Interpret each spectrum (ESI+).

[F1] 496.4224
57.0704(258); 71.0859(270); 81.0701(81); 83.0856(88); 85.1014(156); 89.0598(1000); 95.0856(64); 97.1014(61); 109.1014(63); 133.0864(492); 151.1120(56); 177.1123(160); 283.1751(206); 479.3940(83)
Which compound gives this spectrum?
Fragment formulas: 479.3940 C26H55O7+, 283.1751 C12H27O7+, 85.1014 C6H13+, 83.0856 C6H11+, 71.0859 C5H11+, 57.0704 C4H9+. Tentatively 3,6,9,12,15,18-Hexaoxadotriacontan-1-ol, CCCCCCCCCCCCCCOCCOCCOCCOCCOCCOCCO or a related isomer (C26H54O7, [M+NH4]+). Likely class: Organooxygen compounds. Confidence 0.56. Observed at 343 s.
Ranked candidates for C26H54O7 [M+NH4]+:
  3,6,9,12,15,18-Hexaoxadotriacontan-1-ol, CCCCCCCCCCCCCCOCCOCCOCCOCCOCCOCCO (0.56)
  other (0.44)

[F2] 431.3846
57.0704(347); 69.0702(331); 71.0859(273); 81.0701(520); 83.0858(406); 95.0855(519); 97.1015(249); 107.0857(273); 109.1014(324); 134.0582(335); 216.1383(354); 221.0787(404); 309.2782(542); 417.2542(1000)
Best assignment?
Fragments with one fitting formula: 95.0855 C7H11+, 83.0858 C6H11+, 81.0701 C6H9+. Observed at 347 s.

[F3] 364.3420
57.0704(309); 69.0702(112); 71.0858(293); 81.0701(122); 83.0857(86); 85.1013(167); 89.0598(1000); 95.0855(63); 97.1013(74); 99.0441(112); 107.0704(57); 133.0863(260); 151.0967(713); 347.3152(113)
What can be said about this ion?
Precursor loses NH3 to 347.3152. Peaks explained: 151.0967 C6H15O4+, 85.1013 C6H13+, 71.0858 C5H11+, 57.0704 C4H9+. Tentatively 2-[2-(2-tetradecoxyethoxy)ethoxy]ethanol, CCCCCCCCCCCCCCOCCOCCOCCO or a related isomer (C20H42O4, [M+NH4]+). Likely class: Organooxygen compounds. Confidence 0.62. Observed at 344 s.
Ranked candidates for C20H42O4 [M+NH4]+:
  2-[2-(2-tetradecoxyethoxy)ethoxy]ethanol, CCCCCCCCCCCCCCOCCOCCOCCO (0.62)
  other (0.38)

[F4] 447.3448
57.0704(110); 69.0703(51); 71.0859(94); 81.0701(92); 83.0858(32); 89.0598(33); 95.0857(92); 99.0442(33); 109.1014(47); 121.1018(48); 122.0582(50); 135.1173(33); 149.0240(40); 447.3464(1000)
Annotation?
Main product ions: 121.1018 C9H13+, 95.0857 C7H11+, 81.0701 C6H9+, 71.0859 C5H11+, 69.0703 C5H9+, 57.0704 C4H9+. Ion formula probably C26H48NaO4+. Confidence 0.57. Observed at 348 s.
Ranked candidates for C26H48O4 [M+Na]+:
  7-[(Z)-tridec-9-enoyl]oxytridecanoic acid, CCCC=CCCCCCCCC(=O)OC(CCCCCC)CCCCCC(=O)O (0.04)
  3-decanoyloxyhexadec-9-enoic acid, CCCCCCC=CCCCCCC(CC(=O)O)OC(=O)CCCCCCCCC (0.04)
  3-[(Z)-pentadec-9-enoyl]oxyundecanoic acid, CCCCCC=CCCCCCCCC(=O)OC(CCCCCCCC)CC(=O)O (0.03)
  other (0.89)

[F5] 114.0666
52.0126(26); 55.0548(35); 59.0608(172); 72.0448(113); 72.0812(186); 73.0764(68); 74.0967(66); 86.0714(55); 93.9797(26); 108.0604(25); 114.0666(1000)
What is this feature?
Precursor loses CO to 86.0714. Ion formula probably C4H8N3O+. This spectrum alone may not be enough to confirm it. Observed at 362 s.

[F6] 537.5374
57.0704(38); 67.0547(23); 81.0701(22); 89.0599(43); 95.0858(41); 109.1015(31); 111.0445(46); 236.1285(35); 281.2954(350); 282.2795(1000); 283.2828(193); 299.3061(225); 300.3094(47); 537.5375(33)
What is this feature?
Fragments: 299.3061 C18H39N2O+, 282.2795 C18H36NO+, 281.2954 C18H37N2+, 111.0445 C6H7O2+. Tentatively N-[2-(hexadecanoylamino)ethyl]hexadecanamide, CCCCCCCCCCCCCCCC(=O)NCCNC(=O)CCCCCCCCCCCCCCC or a related isomer (C34H68N2O2, [M+H]+). Likely class: Fatty Acyls. Confidence 0.66. Observed at 349 s.
Ranked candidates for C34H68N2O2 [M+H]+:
  N-[2-(hexadecanoylamino)ethyl]hexadecanamide, CCCCCCCCCCCCCCCC(=O)NCCNC(=O)CCCCCCCCCCCCCCC (0.66)
  other (0.34)

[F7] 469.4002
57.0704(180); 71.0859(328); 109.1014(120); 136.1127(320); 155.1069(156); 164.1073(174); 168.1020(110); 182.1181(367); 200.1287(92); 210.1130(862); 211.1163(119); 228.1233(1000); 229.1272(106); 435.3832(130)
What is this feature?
Formula candidates: C27H53N2O4+ (score 0.74, explains 88%). Assuming C27H53N2O4+: fragments: 228.1233 C11H18NO4+, 210.1130 C11H16NO3+, 182.1181 C10H16NO2+, 71.0859 C5H11+. Observed at 355 s.

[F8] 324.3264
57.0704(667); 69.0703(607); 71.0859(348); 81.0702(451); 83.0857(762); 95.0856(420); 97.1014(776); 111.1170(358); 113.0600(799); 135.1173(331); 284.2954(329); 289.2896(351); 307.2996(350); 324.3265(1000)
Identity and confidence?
Precursor loses NH3 to 307.2996, H2O + NH3 to 289.2896. Peaks explained: 97.1014 C7H13+, 83.0857 C6H11+, 57.0704 C4H9+. Composition C21H42NO+; not identified further. Likely class: Fatty Acyls. Confidence 1.00. Observed at 359 s.

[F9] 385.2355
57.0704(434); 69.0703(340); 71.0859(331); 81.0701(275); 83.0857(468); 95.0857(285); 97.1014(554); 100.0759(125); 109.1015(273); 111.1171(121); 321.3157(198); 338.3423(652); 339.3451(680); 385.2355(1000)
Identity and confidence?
Composition C22H34NaO4+; not identified further. Likely class: Benzene and substituted derivatives. Another ion of the same compound would help confirm this. Confidence 0.95. Observed at 348 s.

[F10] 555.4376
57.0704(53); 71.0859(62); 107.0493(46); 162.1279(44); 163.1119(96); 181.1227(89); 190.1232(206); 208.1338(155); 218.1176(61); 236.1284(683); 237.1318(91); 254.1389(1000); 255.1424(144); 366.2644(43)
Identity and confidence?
Fragment formulas: 254.1389 C13H20NO4+, 236.1284 C13H18NO3+, 190.1232 C12H16NO+. Ion formula probably C31H59N2O6+. Confidence 0.57. Observed at 354 s.

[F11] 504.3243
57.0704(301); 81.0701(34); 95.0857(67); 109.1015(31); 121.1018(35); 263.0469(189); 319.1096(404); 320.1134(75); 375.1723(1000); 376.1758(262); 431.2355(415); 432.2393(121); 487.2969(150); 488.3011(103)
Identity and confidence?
Assigned ions: 487.2969 C29H44O4P+, 431.2355 C25H36O4P+, 375.1723 C21H28O4P+, 319.1096 C17H20O4P+, 263.0469 C13H12O4P+, 57.0704 C4H9+. [M+NH4]+ of C29H43O4P; best candidate, uncertain: CC(C)(C)c1cc2c(c(C(C)(C)C)c1)OP(=O)(O)Oc1c(cc(C(C)(C)C)cc1C(C)(C)C)C2. Confidence 0.59. Observed at 352 s.
Ranked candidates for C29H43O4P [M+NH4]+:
  CC(C)(C)c1cc2c(c(C(C)(C)C)c1)OP(=O)(O)Oc1c(cc(C(C)(C)C)cc1C(C)(C)C)C2 (0.59)
  other (0.41)

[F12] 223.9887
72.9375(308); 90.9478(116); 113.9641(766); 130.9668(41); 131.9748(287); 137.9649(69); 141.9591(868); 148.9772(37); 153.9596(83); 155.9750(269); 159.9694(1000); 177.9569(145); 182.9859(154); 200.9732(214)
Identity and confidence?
Reads as inorganic or metal-containing ion. Confidence 0.80. Observed at 362 s.

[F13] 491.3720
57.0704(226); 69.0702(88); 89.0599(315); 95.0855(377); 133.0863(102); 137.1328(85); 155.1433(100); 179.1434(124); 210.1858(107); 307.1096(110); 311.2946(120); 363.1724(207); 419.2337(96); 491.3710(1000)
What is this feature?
Fragments with one fitting formula: 95.0855 C7H11+, 89.0599 C4H9O2+, 57.0704 C4H9+. Observed at 352 s.

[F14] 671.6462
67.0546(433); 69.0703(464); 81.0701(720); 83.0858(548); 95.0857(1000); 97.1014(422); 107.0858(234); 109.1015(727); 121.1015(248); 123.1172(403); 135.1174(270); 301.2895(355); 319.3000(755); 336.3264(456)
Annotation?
Probably FA 22:2 amide, C22H41NO, as [2M+H]+. Another ion of the same compound would help confirm this. Confidence 0.75. Observed at 359 s.

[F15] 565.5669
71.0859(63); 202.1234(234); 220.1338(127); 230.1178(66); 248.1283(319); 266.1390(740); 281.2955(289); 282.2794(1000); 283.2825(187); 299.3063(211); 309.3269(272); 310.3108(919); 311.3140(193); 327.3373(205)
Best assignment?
Main product ions: 327.3373 C20H43N2O+, 310.3108 C20H40NO+, 309.3269 C20H41N2+, 299.3063 C18H39N2O+, 282.2794 C18H36NO+, 281.2955 C18H37N2+. Likely formula C36H72N2O2 ([M+H]+, ion C36H73N2O2+). Confidence 0.79. Observed at 355 s.
Ranked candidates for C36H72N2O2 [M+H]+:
  N-[2-(hexadecanoylamino)ethyl]octadecanamide, CCCCCCCCCCCCCCCCCC(=O)NCCNC(=O)CCCCCCCCCCCCCCC (0.29)
  N-[4-(hexadecanoylamino)butyl]hexadecanamide, CCCCCCCCCCCCCCCC(=O)NCCCCNC(=O)CCCCCCCCCCCCCCC (0.17)
  other (0.54)

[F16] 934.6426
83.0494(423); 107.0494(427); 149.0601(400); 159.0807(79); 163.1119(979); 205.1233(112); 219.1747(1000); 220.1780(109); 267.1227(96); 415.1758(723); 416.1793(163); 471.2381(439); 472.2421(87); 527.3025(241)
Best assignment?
[M+NH4]+ of C56H84O10; best candidate, uncertain: CC(C)(C)c1cc(CCC(=O)OCC(CO)(COC(=O)CCc2cc(C(C)(C)C)c(O)c(C(C)(C)C)c2)COC(=O)CCc2cc(C(C)(C)C)c(O)c(C(C)(C)C)c2)cc(C(C)(C)C)c1O. Likely class: Benzene and substituted derivatives. Confidence 0.68. Observed at 358 s.
Ranked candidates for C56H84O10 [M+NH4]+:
  CC(C)(C)c1cc(CCC(=O)OCC(CO)(COC(=O)CCc2cc(C(C)(C)C)c(O)c(C(C)(C)C)c2)COC(=O)CCc2cc(C(C)(C)C)c(O)c(C(C)(C)C)c2)cc(C(C)(C)C)c1O (0.68)
  other (0.32)

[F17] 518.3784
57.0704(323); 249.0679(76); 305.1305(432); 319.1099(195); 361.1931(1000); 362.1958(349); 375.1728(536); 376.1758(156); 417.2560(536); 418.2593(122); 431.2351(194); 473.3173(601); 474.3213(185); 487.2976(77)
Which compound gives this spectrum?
Fragments with one fitting formula: 57.0704 C4H9+. Observed at 359 s.

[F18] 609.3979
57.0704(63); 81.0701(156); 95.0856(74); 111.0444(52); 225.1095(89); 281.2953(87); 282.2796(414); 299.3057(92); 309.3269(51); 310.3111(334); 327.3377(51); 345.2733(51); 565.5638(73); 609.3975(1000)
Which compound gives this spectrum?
Composition C32H58NaO9+; not identified further. Another ion of the same compound would help confirm this. Observed at 352 s.

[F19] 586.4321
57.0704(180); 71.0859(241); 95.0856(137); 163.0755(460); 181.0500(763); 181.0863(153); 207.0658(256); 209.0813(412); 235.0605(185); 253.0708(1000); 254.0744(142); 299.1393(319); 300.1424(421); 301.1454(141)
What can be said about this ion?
Likely formula C32H56O8 ([M+NH4]+, ion C32H60NO8+). Confidence 0.74. Observed at 354 s.

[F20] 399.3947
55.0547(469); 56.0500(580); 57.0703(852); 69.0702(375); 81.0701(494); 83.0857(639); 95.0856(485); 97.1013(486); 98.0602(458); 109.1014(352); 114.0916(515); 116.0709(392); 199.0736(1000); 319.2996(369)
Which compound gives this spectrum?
Fragments with one fitting formula: 83.0857 C6H11+, 57.0703 C4H9+, 56.0500 C3H6N+. Observed at 344 s.

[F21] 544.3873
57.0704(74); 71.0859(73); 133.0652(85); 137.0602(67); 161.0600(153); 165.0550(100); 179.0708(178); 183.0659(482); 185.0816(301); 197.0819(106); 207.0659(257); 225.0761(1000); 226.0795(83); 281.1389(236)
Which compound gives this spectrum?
Fragments with one fitting formula: 137.0602 C8H9O2+, 71.0859 C5H11+, 57.0704 C4H9+. Observed at 349 s.

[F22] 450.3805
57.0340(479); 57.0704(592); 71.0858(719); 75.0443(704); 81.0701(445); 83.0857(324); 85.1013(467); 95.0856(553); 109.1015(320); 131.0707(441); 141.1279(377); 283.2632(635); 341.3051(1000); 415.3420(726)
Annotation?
Assigned ions: 415.3420 C24H47O5+, 341.3051 C21H41O3+. Tentatively 3-(2,3-Dihydroxypropoxy)-2-hydroxypropyl stearate, CCCCCCCCCCCCCCCCCC(=O)OCC(O)COCC(O)CO or a related isomer (C24H48O6, [M+NH4]+). Likely class: Glycerolipids. Confidence 0.52. Observed at 346 s.
Ranked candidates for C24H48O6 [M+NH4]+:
  3-(2,3-Dihydroxypropoxy)-2-hydroxypropyl stearate, CCCCCCCCCCCCCCCCCC(=O)OCC(O)COCC(O)CO (0.52)
  CCCCCCCCCCCCCCCCCC(=O)OC(CO)COCC(O)CO (0.09)
  CC(C)CCCCCCCCCCCCCCC(=O)OCC(O)COCC(O)CO (0.05)
  [2-(2,3-dihydroxypropoxy)-3-hydroxypropyl] octadecanoate, CCCCCCCCCCCCCCCCCC(=O)OCC(CO)OCC(O)CO (0.03)
  other (0.31)

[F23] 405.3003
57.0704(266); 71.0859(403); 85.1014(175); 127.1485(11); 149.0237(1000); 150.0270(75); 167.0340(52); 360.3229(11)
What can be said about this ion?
Main product ions: 149.0237 C8H5O3+, 71.0859 C5H11+. Likely formula C25H40O4 ([M+H]+, ion C25H41O4+). Likely class: Benzene and substituted derivatives. Confidence 0.97. Observed at 361 s.
Ranked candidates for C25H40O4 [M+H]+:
  1-O-heptyl 2-O-(8-methylnonyl) benzene-1,2-dicarboxylate, CCCCCCCOC(=O)c1ccccc1C(=O)OCCCCCCCC(C)C (0.20)
  CC(C)CCCCCCCOC(=O)c1ccccc1C(=O)OCCCCC(C)C (in silico) (0.10)
  CC(C)CCCCCCOC(=O)c1ccccc1C(=O)OCCCCCC(C)C (0.05)
  CCCCCCCCCCOC(=O)c1ccccc1C(=O)OC(C(C)C)C(C)C (0.04)
  other (0.61)

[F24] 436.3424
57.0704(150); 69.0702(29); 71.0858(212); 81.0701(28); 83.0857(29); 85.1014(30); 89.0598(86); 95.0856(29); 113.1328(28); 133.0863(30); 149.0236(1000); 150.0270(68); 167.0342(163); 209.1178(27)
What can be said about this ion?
Peaks explained: 167.0342 C8H7O4+, 149.0236 C8H5O3+, 71.0858 C5H11+, 57.0704 C4H9+. Likely formula C26H42O4 ([M+NH4]+, ion C26H46NO4+). Likely class: Benzene and substituted derivatives. Confidence 0.90. Observed at 356 s.
Ranked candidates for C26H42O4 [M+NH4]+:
  Dinonyl phthalate, CCCCCCCCCOC(=O)c1ccccc1C(=O)OCCCCCCCCC (0.11)
  Octyl decyl phthalate, CCCCCCCCCCOC(=O)c1ccccc1C(=O)OCCCCCCCC (0.05)
  1-O-heptyl 2-O-undecyl benzene-1,2-dicarboxylate, CCCCCCCCCCCOC(=O)c1ccccc1C(=O)OCCCCCCC (0.04)
  bis(2-ethylheptyl) benzene-1,2-dicarboxylate, CCCCCC(CC)COC(=O)c1ccccc1C(=O)OCC(CC)CCCCC (0.03)
  other (0.77)

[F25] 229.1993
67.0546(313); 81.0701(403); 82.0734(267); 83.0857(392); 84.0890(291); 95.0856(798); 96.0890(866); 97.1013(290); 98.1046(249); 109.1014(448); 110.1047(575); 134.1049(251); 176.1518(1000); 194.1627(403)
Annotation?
Precursor loses H2O + NH3 to 194.1627. Composition C13H26NO2+; not identified further. What was isolated is the M+1 isotope of that ion. Observed at 346 s.

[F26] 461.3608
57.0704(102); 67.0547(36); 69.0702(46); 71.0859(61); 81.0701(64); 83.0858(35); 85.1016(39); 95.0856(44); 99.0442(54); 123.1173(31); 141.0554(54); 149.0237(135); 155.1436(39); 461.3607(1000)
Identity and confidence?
Fragments with one fitting formula: 81.0701 C6H9+, 71.0859 C5H11+, 57.0704 C4H9+. Formula candidates: C27H50NaO4+ (score 0.18, explains 87%). Observed at 351 s.

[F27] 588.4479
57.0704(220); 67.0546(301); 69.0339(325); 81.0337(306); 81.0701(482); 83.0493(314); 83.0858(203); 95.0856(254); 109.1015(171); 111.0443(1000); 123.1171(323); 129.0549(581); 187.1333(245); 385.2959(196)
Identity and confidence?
Formula candidates: C32H62NO8+ (score 0.83, explains 100%). If right, neutral C32H58O8, [M+NH4]+. Assuming C32H62NO8+: fragments: 129.0549 C6H9O3+, 111.0443 C6H7O2+. Observed at 351 s.

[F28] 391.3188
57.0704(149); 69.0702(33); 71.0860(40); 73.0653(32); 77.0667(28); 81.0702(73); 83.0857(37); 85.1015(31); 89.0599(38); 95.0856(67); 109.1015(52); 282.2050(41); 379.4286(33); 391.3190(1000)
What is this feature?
Fragments with one fitting formula: 95.0856 C7H11+, 81.0702 C6H9+, 57.0704 C4H9+. Formula candidates: C23H44NaO3+ (score 0.10, explains 76%). Observed at 350 s.

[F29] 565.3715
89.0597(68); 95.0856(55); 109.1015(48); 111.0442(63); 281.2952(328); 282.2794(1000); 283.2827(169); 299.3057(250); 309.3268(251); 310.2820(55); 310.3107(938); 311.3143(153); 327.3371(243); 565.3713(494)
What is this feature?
Composition C30H54NaO8+; not identified further. Another ion of the same compound would help confirm this. Much of the strong signal is not assigned to this ion. Observed at 347 s.

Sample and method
Species: Mus musculus
Acquired on: Q Exactive
Sample: time: 10 weeks; material: blood plasma
Data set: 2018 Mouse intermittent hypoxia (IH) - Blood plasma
